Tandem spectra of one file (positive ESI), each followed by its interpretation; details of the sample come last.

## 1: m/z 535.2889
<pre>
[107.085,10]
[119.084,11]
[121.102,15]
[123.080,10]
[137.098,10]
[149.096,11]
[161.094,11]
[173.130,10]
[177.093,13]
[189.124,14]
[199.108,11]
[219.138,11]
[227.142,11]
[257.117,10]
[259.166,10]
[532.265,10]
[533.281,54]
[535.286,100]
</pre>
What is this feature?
By mass alone: 149.096 C10H13O+, 107.085 C8H11+. Retention time: 4.2 min.

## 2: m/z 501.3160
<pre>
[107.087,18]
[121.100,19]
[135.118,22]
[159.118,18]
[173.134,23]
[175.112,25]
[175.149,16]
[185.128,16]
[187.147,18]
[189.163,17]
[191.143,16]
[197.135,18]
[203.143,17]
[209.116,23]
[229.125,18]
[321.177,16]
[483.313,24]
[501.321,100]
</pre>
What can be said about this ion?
Best ion formula, uncertain: C28H46NaO6+. A better scan would help confirm this. Retention time: 4.2 min.
Annotated peaks: 501.321 = C28H46NaO6+ (precursor); 209.116 = C12H17O3+; 203.143 = C14H19O+; 191.143 = C13H19O+; 189.163 = C14H21+; 187.147 = C14H19+; 175.149 = C13H19+; 175.112 = C12H15O+

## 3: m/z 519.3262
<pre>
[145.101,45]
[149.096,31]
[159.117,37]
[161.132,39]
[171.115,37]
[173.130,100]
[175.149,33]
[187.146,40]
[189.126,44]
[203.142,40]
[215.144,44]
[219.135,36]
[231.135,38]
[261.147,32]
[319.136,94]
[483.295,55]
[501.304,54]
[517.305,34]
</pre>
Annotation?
Best ion formula, uncertain: C28H48NaO7+. A better scan would help confirm this. Retention time: 4.0 min.
Annotated peaks: 231.135 = C13H20NaO2+; 219.135 = C12H20NaO2+; 203.142 = C14H19O+; 189.126 = C13H17O+; 161.132 = C12H17+; 159.117 = C12H15+; 149.096 = C10H13O+; 145.101 = C11H13+

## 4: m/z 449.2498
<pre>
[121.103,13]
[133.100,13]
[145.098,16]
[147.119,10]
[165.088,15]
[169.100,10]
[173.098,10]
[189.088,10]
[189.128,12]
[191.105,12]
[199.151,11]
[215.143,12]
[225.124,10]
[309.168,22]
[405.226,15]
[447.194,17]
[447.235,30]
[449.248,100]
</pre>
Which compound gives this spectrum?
Best ion formula, uncertain: C23H38NaO7+. Retention time: 4.1 min.

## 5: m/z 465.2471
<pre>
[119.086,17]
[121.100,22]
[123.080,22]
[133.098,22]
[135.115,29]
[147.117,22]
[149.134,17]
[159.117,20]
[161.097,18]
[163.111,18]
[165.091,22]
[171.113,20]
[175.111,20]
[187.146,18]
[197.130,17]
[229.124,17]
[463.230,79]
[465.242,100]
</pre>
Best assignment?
By mass alone: 171.113 C8H15N2O2+, 159.117 C12H15+, 147.117 C11H15+. Retention time: 4.2 min.

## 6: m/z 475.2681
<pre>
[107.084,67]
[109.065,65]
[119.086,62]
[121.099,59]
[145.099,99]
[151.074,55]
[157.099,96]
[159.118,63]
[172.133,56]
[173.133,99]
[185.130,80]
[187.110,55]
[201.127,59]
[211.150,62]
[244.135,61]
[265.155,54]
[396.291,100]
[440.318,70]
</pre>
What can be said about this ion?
Best ion formula, uncertain: C27H39O7+. A better scan would help confirm this. Retention time: 4.0 min.

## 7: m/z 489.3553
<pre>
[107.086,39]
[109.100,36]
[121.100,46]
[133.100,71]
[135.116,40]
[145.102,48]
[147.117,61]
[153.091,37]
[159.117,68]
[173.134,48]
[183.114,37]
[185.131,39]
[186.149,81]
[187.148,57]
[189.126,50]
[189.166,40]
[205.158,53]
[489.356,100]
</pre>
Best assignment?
Ion formula C30H49O5+; adduct and structure open. Retention time: 4.2 min.
Annotated peaks: 489.356 = C30H49O5+ (precursor); 205.158 = C14H21O+; 189.126 = C13H17O+; 187.148 = C14H19+; 159.117 = C12H15+; 153.091 = C9H13O2+; 147.117 = C11H15+; 145.102 = C11H13+; 109.100 = C8H13+; 107.086 = C8H11+

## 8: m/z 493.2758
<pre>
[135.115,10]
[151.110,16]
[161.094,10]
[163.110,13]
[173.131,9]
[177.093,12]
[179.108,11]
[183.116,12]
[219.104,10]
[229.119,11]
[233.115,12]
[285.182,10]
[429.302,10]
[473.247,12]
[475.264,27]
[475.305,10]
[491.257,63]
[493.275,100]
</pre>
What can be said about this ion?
Best ion formula, uncertain: C25H42NaO8+. A better scan would help confirm this. Retention time: 4.1 min.
Annotated peaks: 493.275 = C25H42NaO8+ (precursor); 475.264 = C25H40NaO7+ loss of H2O; 285.182 = C17H26NaO2+; 233.115 = C12H18NaO3+; 229.119 = C13H18NaO2+; 163.110 = C9H16NaO+; 161.094 = C9H14NaO+; 151.110 = C8H16NaO+

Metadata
Species: Atta texana
MS platform: maXis
Study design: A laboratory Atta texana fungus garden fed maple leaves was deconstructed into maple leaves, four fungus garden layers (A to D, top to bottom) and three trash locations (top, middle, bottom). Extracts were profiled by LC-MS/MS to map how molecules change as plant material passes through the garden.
Setting: fungus garden layer C
Extract: dichloromethane-methanol (2:1)
Method: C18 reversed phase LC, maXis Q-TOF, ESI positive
Material: fungus garden
Study: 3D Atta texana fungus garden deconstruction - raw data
